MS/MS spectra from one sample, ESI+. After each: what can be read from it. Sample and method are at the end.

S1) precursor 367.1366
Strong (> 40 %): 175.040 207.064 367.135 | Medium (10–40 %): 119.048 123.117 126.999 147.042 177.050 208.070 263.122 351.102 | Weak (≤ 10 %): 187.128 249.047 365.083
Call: Best ion formula, uncertain: C16H24NaO8+. This scan alone may not settle the call. (p = 0.82). Elutes at 1.8 min.
Assigned peaks: 119.048 = C8H7O+ | 123.117 = C9H15+ | 126.999 = C3H4NaO4+ | 147.042 = C7H8NaO2+ | 207.064 = C11H11O4+ | 351.102 = C15H20NaO8+ loss of CH4 | 367.135 = C16H24NaO8+ (precursor)

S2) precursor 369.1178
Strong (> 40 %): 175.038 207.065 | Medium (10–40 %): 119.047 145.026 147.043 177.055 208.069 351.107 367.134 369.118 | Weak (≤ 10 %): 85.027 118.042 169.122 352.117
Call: C17H21O9+; most likely C17H20O9 as [M+H]+. No structure assigned. This scan alone may not settle the call. (p = 0.77). Elutes at 1.8 min.
Assigned peaks: 85.027 = C4H5O2+ | 147.043 = C9H7O2+ | 169.122 = C10H17O2+ | 175.038 = C10H7O3+ | 207.065 = C11H11O4+ | 369.118 = C17H21O9+ (precursor)

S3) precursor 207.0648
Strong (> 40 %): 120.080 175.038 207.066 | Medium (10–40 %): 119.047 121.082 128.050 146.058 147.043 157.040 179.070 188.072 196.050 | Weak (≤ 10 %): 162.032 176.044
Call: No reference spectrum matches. Formula: undetermined. Precursor loses CO to 179.070, CH4O to 175.038, C2H4O2 to 147.043. Elutes at 1.9 min.

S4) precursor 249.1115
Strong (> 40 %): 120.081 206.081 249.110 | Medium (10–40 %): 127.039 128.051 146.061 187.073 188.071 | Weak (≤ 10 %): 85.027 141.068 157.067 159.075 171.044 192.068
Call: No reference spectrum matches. Formula: undetermined. Low-mass fragments fit 127.039 C6H7O3+, 120.081 C8H10N+. Commonly read as 120.081 (phenylalanine immonium), though other structures fit. Elutes at 1.9 min.

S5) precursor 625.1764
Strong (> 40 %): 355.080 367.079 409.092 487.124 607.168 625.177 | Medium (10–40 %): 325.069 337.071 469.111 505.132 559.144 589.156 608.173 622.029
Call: The ion is C28H33O16+. This scan alone may not settle the call. Elutes at 1.9 min.

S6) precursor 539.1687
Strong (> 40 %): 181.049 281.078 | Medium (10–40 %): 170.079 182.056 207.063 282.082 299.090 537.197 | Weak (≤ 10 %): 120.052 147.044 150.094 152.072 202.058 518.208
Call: Best ion formula, uncertain: C30H28NaO8+. This scan alone may not settle the call. (p = 0.85). Elutes at 1.9 min.
Assigned peaks: 147.044 = C9H7O2+ | 181.049 = C9H9O4+ | 281.078 = C15H14NaO4+ | 299.090 = C17H15O5+

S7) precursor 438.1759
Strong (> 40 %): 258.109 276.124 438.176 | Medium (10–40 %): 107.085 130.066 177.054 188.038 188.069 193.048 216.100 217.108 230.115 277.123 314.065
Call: The ion is C21H28NO9+. This scan alone may not settle the call. Elutes at 1.9 min.

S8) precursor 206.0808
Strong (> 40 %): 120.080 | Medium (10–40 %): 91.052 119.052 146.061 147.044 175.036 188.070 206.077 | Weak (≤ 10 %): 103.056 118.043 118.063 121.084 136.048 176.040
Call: The ion is C11H12NO3+. This scan alone may not settle the call. (p = 0.97). Elutes at 1.9 min.
Assigned peaks: 120.080 = C8H10N+ loss of C3H2O3 | 147.044 = C9H7O2+ loss of C2H5NO | 188.070 = C11H10NO2+ loss of H2O

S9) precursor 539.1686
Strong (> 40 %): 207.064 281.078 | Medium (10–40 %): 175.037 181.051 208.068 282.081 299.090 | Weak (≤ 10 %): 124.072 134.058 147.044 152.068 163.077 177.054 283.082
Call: The ion is C30H28NaO8+. This scan alone may not settle the call. (p = 0.96). Elutes at 1.9 min.
Assigned peaks: 147.044 = C9H7O2+ | 177.054 = C10H9O3+ | 207.064 = C11H11O4+ | 281.078 = C15H14NaO4+ | 299.090 = C17H15O5+

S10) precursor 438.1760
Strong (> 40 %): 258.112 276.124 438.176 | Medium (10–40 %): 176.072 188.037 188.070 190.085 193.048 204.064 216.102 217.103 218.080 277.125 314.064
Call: The ion is C21H28NO9+. This scan alone may not settle the call. Elutes at 1.9 min.

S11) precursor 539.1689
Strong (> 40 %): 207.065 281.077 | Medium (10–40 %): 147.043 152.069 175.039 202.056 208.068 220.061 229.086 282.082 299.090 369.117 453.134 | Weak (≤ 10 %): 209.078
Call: Best ion formula, uncertain: C30H28NaO8+. This scan alone may not settle the call. (p = 0.82). Elutes at 1.9 min.
Assigned peaks: 147.043 = C9H7O2+ | 207.065 = C11H11O4+ | 209.078 = C9H14NaO4+ | 281.077 = C15H14NaO4+ | 299.090 = C17H15O5+

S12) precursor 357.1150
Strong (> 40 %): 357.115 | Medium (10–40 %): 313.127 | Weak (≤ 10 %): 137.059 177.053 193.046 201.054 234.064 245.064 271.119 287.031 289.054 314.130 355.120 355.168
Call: Best ion formula, uncertain: C14H22NaO9+. Elutes at 2.0 min.

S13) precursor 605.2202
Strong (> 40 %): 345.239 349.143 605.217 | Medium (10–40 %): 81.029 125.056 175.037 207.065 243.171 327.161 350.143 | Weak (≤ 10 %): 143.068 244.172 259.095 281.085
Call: Best ion formula, uncertain: C28H38NaO13+. This scan alone may not settle the call. Elutes at 2.0 min.

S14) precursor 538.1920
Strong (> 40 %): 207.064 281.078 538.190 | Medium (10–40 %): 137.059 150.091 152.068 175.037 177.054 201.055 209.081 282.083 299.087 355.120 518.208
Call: The ion is C25H32NO12+. This scan alone may not settle the call. Elutes at 2.0 min.

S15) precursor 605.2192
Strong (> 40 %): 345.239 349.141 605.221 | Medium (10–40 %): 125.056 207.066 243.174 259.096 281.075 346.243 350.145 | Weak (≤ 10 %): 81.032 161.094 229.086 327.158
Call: Best ion formula, uncertain: C28H38NaO13+. This scan alone may not settle the call. Elutes at 2.0 min.

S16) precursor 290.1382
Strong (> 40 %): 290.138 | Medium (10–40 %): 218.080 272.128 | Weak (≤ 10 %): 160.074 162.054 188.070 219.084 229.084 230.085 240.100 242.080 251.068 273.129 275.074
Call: C16H20NO4+; most likely C16H19NO4 as [M+H]+. No structure assigned. Likely class: Quinolines and derivatives. (p = 0.89). Elutes at 2.1 min.
Possible structures for C16H19NO4 [M+H]+ (probability): Balfourodine, COc1cccc2c(=O)c3c(n(C)c12)OC(C(C)(C)O)C3 (0.12) | COc1cccc2c3c(c(=O)n(C)c12)CC(C(C)(C)O)O3 (0.12) | COc1c2c(nc3c(OC)cccc13)OC(C)(C)C(O)C2 (0.07) | COc1c2c(nc3c(OC)cccc13)OC(C(C)(C)O)C2 (0.04) | none of these (0.65)
Assigned peaks: 162.054 = C9H8NO2+ | 188.070 = C11H10NO2+ | 218.080 = C12H12NO3+ loss of C4H8O | 229.084 = C14H13O3+ loss of C2H7NO | 242.080 = C14H12NO3+ loss of C2H8O | 272.128 = C16H18NO3+ loss of H2O | 290.138 = C16H20NO4+ (precursor)

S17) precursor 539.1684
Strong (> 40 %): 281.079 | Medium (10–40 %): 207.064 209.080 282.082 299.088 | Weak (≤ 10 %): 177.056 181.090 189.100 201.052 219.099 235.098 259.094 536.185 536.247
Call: The ion is C30H28NaO8+. This scan alone may not settle the call. Elutes at 2.1 min.

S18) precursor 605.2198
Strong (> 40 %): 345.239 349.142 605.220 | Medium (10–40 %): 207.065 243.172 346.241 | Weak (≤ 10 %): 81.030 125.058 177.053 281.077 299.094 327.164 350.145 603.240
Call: Best ion formula, uncertain: C28H38NaO13+. This scan alone may not settle the call. (p = 0.85). Elutes at 2.1 min.
Assigned peaks: 81.030 = C3H6NaO+ | 125.058 = C5H10NaO2+ | 177.053 = C10H9O3+ | 207.065 = C11H11O4+ | 243.172 = C15H24NaO+ | 281.077 = C15H14NaO4+ | 327.164 = C13H27O9+ | 345.239 = C20H34NaO3+ | 605.220 = C28H38NaO13+ (precursor)

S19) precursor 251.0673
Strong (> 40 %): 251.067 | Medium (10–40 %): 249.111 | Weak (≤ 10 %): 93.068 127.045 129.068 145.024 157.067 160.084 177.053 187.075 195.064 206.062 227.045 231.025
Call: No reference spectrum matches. Formula: undetermined. Elutes at 2.1 min.

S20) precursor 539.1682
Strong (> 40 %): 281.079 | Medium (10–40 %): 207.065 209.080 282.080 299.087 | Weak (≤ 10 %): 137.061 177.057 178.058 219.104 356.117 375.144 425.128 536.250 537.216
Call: Best ion formula, uncertain: C30H28NaO8+. This scan alone may not settle the call. (p = 0.76). Elutes at 2.1 min.
Assigned peaks: 207.065 = C11H11O4+ | 209.080 = C11H13O4+ | 281.079 = C17H13O4+

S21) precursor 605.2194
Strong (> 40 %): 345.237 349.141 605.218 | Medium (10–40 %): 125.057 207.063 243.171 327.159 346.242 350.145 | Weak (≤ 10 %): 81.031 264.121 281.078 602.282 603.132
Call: Best ion formula, uncertain: C28H38NaO13+. This scan alone may not settle the call. Elutes at 2.1 min.

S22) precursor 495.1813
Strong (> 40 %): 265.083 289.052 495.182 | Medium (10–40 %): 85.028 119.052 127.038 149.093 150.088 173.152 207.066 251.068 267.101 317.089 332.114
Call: C22H32NaO11+; most likely C22H32O11 as [M+Na]+. No structure assigned. This scan alone may not settle the call. (p = 0.85). Elutes at 2.1 min.
Assigned peaks: 85.028 = C4H5O2+ | 127.038 = C6H7O3+ | 149.093 = C8H14NaO+ | 173.152 = C10H21O2+ | 267.101 = C17H15O3+ | 289.052 = C9H14NaO9+ | 495.182 = C22H32NaO11+ (precursor)

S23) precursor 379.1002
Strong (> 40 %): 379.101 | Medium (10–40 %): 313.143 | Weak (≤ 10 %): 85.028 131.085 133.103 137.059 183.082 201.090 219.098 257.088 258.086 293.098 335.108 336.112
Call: Best ion formula, uncertain: C16H20NaO9+. This scan alone may not settle the call. Elutes at 2.1 min.

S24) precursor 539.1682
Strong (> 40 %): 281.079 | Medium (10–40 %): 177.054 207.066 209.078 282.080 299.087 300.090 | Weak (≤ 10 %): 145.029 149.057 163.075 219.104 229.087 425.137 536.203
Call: Best ion formula, uncertain: C30H28NaO8+. Elutes at 2.1 min.

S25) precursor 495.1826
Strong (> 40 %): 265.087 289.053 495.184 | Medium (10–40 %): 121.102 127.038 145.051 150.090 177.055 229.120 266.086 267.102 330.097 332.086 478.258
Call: The ion is C22H32NaO11+. This scan alone may not settle the call. Elutes at 2.1 min.

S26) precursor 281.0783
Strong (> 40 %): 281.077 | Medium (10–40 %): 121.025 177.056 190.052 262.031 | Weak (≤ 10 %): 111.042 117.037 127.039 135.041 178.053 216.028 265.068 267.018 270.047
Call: Best ion formula, uncertain: C15H14NaO4+. This scan alone may not settle the call. Elutes at 2.1 min.

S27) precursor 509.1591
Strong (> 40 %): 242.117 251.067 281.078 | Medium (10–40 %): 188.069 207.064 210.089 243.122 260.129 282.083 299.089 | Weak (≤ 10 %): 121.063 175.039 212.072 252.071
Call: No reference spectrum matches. Formula: undetermined. Elutes at 2.1 min.

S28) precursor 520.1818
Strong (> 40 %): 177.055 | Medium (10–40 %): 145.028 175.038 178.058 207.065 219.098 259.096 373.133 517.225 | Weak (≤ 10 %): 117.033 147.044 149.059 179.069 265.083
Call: Best ion formula, uncertain: C25H30NO11+. This scan alone may not settle the call. (p = 0.89). Elutes at 2.1 min.
Assigned peaks: 117.033 = C8H5O+ | 145.028 = C9H5O2+ | 147.044 = C9H7O2+ | 149.059 = C9H9O2+ | 175.038 = C10H7O3+ | 177.055 = C10H9O3+ | 179.069 = C10H11O3+ | 207.065 = C11H11O4+ | 259.096 = C15H15O4+

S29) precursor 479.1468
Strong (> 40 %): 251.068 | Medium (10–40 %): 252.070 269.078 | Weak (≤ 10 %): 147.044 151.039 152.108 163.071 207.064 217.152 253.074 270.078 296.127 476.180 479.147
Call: The ion is C28H24NaO6+. Elutes at 2.2 min.

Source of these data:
Organism or sample type: Citrus sinensis
Instrument: maXis 4G
Preparation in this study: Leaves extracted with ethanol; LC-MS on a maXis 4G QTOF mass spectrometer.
Sample metadata: extract: ethanol; material: leaf; method: maXis 4G LC-MS
Study: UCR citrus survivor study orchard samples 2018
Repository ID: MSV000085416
